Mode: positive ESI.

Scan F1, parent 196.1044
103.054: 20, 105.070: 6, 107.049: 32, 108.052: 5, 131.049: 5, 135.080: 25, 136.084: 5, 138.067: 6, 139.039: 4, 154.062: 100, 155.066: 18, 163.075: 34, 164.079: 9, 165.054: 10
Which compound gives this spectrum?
[M+H]+ of C11H14O3; best candidate, uncertain: Methoxyeugenol, C=CCc1cc(OC)c(O)c(OC)c1. What was isolated is the M+1 isotope of that ion. Estimated probability 0.51. Elutes at 10.1 min.

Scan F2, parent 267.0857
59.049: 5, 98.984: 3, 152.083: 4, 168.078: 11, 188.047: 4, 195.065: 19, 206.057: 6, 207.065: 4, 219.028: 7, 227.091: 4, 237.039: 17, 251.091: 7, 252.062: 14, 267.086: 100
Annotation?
Ion C13H15O6+, likely [M+H]+ of C13H14O6; structure open. Estimated probability 0.72. Elutes at 10.1 min.
Structure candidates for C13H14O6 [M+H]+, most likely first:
5,6,7,8-Tetramethoxycoumarin, COc1c(OC)c(OC)c2oc(=O)ccc2c1OC, p=18%
8-hydroxy-5,6,7-trimethoxy-3-methylisochromen-1-one, COc1c(OC)c(O)c2c(=O)oc(C)cc2c1OC, p=15%
4,6,7-trimethoxy-5-methyl-1-benzofuran-2-carboxylic acid, COc1c(C)c(OC)c2cc(C(=O)O)oc2c1OC, p=6%
other, p=61%

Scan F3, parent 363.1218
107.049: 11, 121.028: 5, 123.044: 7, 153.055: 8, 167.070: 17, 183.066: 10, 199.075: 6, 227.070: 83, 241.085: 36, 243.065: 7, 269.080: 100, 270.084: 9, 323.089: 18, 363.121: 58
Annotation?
Fragment formulas: 269.080 C16H13O4+, 241.085 C15H13O3+, 227.070 C14H11O3+, 167.070 C9H11O3+. Ion C22H19O5+, likely [M+H]+ of C22H18O5; structure open. Estimated probability 0.79. Elutes at 10.1 min.

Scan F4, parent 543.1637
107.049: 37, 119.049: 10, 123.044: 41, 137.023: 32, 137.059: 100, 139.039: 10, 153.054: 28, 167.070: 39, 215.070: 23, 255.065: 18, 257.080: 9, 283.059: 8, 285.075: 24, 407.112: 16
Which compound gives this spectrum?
Tentative composition C31H27O9+. Another ion of the same compound would help confirm this. Estimated probability 0.58. Elutes at 10.1 min.

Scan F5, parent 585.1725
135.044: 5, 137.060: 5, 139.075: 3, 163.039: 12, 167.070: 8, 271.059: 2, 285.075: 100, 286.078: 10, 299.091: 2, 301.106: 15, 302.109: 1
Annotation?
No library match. Tentative formulas, best first: C31H30NaO10+ 0.13. Elutes at 10.1 min.

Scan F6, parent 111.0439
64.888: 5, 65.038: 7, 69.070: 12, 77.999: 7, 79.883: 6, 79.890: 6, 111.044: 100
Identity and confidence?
Ion C6H7O2+, likely [M+H]+ of C6H6O2; structure open. Elutes at 10.2 min.

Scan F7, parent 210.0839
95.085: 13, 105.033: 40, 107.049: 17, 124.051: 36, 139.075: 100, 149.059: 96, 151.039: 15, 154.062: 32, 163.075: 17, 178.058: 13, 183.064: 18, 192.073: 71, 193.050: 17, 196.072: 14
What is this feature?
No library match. No formula scored well. Precursor loses H2O to 192.073, CH4O to 178.058. Elutes at 10.2 min.

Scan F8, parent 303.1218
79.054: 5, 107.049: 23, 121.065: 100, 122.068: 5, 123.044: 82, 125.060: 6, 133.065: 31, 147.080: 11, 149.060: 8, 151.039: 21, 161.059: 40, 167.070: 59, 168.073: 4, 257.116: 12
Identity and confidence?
Fragment formulas: 123.044 C7H7O2+, 121.065 C8H9O+. Ion C17H19O5+, likely [M+H]+ of C17H18O5; structure open. Estimated probability 0.83. Elutes at 10.2 min.

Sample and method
Listed for the study as a whole: Aspergillaceae sp., Meruliaceae sp.
MS platform: Q Exactive Plus
Study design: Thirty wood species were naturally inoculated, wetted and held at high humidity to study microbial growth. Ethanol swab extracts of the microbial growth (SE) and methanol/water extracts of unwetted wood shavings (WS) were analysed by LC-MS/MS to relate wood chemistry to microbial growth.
Material: unwetted wood shavings
Extract: 50/50 methanol/water
Project: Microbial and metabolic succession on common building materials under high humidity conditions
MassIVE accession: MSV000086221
